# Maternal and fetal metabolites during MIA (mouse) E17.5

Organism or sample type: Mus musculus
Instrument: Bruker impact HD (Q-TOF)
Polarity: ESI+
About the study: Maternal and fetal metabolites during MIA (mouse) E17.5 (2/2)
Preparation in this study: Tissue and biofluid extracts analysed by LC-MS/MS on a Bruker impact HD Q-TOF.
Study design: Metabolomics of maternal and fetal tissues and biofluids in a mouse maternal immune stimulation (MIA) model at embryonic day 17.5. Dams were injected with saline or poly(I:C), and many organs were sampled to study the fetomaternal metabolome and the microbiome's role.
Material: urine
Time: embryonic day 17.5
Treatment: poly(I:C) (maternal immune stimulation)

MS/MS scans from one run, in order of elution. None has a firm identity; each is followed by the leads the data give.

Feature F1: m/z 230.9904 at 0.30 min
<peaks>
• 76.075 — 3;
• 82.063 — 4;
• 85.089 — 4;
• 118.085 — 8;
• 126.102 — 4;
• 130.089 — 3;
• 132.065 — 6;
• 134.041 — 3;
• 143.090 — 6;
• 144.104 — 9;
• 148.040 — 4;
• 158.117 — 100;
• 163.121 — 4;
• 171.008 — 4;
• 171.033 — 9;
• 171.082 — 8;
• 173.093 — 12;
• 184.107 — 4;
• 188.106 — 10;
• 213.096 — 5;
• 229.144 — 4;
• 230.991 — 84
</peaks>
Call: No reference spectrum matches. Formula: undetermined.

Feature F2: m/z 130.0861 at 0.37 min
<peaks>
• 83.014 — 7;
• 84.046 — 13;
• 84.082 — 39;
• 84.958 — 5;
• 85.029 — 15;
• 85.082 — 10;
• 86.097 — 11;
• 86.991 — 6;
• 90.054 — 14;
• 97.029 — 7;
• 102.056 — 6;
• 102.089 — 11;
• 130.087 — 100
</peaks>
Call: Likely formula C6H11NO2 ([M+H]+, ion C6H12NO2+). Class: Carboxylic acids and derivatives. Confidence 0.89.
Assigned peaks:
130.087 = precursor
102.056 = C4H8NO2+ (loss of C2H4)
90.054 = C3H8NO2+ (loss of C3H4)
86.097 = C5H12N+ (loss of CO2)
85.029 = C4H5O2+ (loss of C2H7N)
84.082 = C5H10N+ (loss of CH2O2)
84.046 = C4H6NO+ (loss of C2H6O)
Ranked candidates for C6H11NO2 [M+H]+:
0.17 Pipecolic acid, O=C(O)C1CCCCN1
0.03 2-imino-3-methylpentanoic acid, CCC(C)C(=N)C(=O)O
0.03 2-iminohexanoic acid, CCCCC(=N)C(=O)O
0.77 something else

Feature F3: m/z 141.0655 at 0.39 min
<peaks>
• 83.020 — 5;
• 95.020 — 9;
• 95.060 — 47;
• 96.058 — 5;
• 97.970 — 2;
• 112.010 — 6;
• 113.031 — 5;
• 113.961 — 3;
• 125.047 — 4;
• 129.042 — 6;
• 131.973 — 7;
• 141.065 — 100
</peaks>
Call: [M+H]+ of C6H8N2O2; best candidate, uncertain: Methylimidazoleacetic acid, Cn1cnc(CC(=O)O)c1. Confidence 0.52.
Assigned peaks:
141.065 = precursor
95.060 = C5H7N2+ (loss of CH2O2)
Ranked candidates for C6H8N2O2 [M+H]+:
0.52 Methylimidazoleacetic acid, Cn1cnc(CC(=O)O)c1
0.48 something else

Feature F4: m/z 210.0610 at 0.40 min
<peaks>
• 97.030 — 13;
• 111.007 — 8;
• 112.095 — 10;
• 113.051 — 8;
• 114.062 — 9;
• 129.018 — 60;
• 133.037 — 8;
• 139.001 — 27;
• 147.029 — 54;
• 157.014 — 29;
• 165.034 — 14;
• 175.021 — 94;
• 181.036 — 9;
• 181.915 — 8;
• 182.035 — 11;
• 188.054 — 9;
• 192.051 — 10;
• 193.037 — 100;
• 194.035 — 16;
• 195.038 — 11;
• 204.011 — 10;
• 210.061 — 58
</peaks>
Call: Ion formula C6H12NO7+; adduct and structure open. A better scan would help confirm this.

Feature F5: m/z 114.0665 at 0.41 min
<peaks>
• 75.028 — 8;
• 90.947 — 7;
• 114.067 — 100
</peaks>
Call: Best ion formula, uncertain: C4H8N3O+. Another ion of the same compound would help confirm this.

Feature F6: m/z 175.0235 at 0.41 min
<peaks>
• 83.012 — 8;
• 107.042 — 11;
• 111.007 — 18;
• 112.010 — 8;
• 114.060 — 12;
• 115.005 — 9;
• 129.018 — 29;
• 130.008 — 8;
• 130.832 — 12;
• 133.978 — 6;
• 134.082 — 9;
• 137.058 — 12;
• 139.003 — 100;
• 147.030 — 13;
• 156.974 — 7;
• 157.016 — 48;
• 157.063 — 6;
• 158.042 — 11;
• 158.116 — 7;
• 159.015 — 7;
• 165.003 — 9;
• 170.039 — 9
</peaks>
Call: [M+H-H2O]+ of C6H8O7; best candidate, uncertain: Citric acid, O=C(O)CC(O)(CC(=O)O)C(=O)O. A better scan would help confirm this. Confidence 0.61.
Assigned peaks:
147.030 = C5H7O5+ (loss of CO)
129.018 = C5H5O4+ (loss of CH2O2)
111.007 = C5H3O3+ (loss of CH2O2 + H2O)
83.012 = C4H3O2+ (loss of C2H4O4)
Ranked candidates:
0.61 Citric acid, O=C(O)CC(O)(CC(=O)O)C(=O)O as [M+H-H2O]+
0.07 Aconitic acid, O=C(O)C=C(CC(=O)O)C(=O)O as [M+H]+
0.32 something else

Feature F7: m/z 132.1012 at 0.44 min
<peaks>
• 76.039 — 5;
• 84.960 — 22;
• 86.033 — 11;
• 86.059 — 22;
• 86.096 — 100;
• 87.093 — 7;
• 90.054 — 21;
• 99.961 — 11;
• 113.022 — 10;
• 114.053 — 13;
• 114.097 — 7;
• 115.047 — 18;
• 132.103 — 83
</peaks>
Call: Likely formula C6H13NO2 ([M+H]+, ion C6H14NO2+). Confidence 0.82.
Assigned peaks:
132.103 = precursor
90.054 = C3H8NO2+ (loss of C3H6)
86.096 = C5H12N+ (loss of CH2O2)
76.039 = C2H6NO2+ (loss of C4H8)

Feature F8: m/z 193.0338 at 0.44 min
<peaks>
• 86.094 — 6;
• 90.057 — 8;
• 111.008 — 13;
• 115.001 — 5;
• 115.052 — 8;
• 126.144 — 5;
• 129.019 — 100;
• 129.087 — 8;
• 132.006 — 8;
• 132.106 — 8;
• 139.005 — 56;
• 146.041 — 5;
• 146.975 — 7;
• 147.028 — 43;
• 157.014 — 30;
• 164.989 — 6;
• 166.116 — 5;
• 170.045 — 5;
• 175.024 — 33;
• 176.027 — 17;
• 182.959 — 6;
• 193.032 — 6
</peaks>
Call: [M+H]+ of C6H8O7, probably Citric acid, O=C(O)CC(O)(CC(=O)O)C(=O)O. Class: Carboxylic acids and derivatives. A better scan would help confirm this. Confidence 0.83.
Assigned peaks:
193.032 = precursor
175.024 = C6H7O6+ (loss of H2O)
157.014 = C6H5O5+ (loss of 2 H2O)
147.028 = C5H7O5+ (loss of CH2O2)
129.019 = C5H5O4+ (loss of CH2O2 + H2O)
111.008 = C5H3O3+ (loss of CH6O4)
Ranked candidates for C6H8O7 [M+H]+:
0.83 Citric acid, O=C(O)CC(O)(CC(=O)O)C(=O)O
0.17 something else

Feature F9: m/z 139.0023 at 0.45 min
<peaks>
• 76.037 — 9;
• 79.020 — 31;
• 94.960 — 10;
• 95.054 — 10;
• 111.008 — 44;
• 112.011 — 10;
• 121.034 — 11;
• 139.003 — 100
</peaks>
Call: Best ion formula, uncertain: C6H3O4+. Possibly formed in the source.

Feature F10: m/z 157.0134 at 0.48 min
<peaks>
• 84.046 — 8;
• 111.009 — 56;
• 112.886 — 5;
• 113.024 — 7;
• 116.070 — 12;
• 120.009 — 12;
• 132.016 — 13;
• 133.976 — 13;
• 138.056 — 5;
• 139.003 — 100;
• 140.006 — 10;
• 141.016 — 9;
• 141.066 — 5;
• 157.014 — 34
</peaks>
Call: Ion formula C6H5O5+; adduct and structure open. A better scan would help confirm this. Confidence 0.96.
Assigned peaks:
157.014 = precursor
113.024 = C5H5O3+ (loss of CO2)
111.009 = C5H3O3+ (loss of CH2O2)

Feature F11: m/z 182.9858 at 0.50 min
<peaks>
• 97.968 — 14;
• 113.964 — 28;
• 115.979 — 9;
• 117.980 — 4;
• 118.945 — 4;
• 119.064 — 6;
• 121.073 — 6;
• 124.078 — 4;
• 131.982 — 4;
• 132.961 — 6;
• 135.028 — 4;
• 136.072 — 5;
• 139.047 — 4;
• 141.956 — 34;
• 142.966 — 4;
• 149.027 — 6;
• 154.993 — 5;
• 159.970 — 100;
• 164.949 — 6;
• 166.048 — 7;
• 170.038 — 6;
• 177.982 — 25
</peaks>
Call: Reads as inorganic or metal-containing ion. Confidence 0.80.

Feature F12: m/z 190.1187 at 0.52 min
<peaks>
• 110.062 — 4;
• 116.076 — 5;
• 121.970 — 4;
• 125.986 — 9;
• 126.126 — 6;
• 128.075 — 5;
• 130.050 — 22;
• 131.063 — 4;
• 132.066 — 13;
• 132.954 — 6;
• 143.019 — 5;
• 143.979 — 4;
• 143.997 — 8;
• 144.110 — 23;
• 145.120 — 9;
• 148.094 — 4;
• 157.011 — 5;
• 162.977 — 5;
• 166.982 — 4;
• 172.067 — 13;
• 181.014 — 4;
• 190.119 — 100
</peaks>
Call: Ion formula C7H16N3O3+; adduct and structure open. A better scan would help confirm this.

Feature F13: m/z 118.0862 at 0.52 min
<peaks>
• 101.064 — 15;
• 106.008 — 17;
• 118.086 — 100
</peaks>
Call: Best ion formula, uncertain: C5H12NO2+. A better scan would help confirm this.

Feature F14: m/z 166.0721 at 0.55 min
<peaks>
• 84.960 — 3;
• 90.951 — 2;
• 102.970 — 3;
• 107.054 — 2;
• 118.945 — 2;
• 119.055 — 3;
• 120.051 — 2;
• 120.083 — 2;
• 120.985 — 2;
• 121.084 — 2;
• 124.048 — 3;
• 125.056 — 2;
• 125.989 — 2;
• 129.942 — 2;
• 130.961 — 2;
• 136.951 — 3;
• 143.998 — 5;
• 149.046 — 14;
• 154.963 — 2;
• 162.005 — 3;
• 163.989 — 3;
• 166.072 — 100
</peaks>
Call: Likely formula C6H7N5O ([M+H]+, ion C6H8N5O+).

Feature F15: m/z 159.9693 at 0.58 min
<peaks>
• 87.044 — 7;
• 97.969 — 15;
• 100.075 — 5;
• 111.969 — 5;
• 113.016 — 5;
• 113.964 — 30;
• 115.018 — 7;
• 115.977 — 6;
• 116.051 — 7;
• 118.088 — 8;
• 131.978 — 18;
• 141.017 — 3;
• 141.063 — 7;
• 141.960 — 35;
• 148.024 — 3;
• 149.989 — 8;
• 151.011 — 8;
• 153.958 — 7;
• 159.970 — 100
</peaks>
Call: Best ion formula, uncertain: C4H2NO4S+. A better scan would help confirm this.

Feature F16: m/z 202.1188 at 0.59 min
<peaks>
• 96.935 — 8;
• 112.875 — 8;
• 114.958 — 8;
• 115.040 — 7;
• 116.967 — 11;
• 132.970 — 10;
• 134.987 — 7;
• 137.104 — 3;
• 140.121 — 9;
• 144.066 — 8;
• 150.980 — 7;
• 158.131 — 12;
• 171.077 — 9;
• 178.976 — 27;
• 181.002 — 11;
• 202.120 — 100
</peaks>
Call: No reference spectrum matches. Formula: undetermined. Mass differences fit CH5N to 171.077.

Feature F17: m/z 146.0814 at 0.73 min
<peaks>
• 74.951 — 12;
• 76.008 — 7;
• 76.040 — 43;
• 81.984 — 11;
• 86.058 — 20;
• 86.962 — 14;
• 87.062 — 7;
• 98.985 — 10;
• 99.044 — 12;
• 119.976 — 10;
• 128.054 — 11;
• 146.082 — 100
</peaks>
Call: Likely formula C6H11NO3 ([M+H]+, ion C6H12NO3+).

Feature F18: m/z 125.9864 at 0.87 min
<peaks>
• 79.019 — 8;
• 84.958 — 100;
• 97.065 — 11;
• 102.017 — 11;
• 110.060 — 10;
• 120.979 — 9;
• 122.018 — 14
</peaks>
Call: Reads as calcium adduct ion (CaC3H4NO2+). A better scan would help confirm this. Confidence 0.75.

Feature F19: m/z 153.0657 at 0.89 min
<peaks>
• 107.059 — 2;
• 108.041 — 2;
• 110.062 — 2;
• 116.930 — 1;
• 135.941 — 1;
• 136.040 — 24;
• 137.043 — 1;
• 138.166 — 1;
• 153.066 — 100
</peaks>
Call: Likely formula C7H8N2O2 ([M+H]+, ion C7H9N2O2+). A better scan would help confirm this. Confidence 0.87.
Assigned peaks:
153.066 = precursor
136.040 = C7H6NO2+ (loss of NH3)
107.059 = C6H7N2+ (loss of CH2O2)
Ranked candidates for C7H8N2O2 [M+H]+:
0.16 N1-Methyl-4-pyridone-3-carboxamide, Cn1ccc(=O)c(C(N)=O)c1
0.03 N1-Methyl-2-pyridone-5-carboxamide, Cn1cc(C(N)=O)ccc1=O
0.81 something else

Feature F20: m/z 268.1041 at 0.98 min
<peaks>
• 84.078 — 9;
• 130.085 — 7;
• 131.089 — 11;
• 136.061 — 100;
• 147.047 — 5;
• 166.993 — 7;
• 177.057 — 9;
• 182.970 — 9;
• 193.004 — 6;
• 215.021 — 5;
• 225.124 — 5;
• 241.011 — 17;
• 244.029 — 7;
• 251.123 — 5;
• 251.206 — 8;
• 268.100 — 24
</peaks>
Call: Best ion formula, uncertain: C10H14N5O4+. Confidence 0.52.

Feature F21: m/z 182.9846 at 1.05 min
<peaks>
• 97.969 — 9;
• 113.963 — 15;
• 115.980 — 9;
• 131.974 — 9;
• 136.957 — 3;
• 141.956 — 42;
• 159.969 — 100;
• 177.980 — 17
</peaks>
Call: Reads as inorganic or metal-containing ion. Confidence 0.80.

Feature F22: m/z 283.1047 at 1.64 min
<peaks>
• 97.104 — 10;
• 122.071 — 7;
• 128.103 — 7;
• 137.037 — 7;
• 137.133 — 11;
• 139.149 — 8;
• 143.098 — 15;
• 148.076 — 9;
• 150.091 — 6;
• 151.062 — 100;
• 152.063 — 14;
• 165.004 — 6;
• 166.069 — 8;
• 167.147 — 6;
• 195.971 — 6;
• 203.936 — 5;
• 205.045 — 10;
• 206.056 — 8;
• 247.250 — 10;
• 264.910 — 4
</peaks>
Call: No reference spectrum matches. Formula: undetermined. Mass differences fit C5H8O4 to 151.062.
